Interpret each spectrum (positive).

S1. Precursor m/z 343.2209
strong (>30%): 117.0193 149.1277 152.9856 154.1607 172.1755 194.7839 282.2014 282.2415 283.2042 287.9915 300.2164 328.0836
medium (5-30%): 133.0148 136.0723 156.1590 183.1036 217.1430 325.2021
Losses from the precursor: HNCO to 300.2164. Elutes at 4.1 min.

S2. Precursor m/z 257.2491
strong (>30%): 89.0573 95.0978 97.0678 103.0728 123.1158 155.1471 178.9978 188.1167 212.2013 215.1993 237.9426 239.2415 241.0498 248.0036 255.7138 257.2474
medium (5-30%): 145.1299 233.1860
Tentative composition C16H33O2+. A better scan would help confirm this. Much of the strong signal is not assigned to this ion. Elutes at 4.1 min.

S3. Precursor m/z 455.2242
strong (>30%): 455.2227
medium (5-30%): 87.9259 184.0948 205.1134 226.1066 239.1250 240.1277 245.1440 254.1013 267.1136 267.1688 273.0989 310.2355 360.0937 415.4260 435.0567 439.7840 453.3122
Tentative composition C21H36NaO9+. Another ion of the same compound would help confirm this. Elutes at 4.4 min.

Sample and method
Organism: Homo sapiens
Acquired on: maXis
Material: skin swab, Arm
Method: C18 positive ESI, maXis Q-TOF
Time: week 0
Treatment: personal products before study
Clinical group: healthy
Title: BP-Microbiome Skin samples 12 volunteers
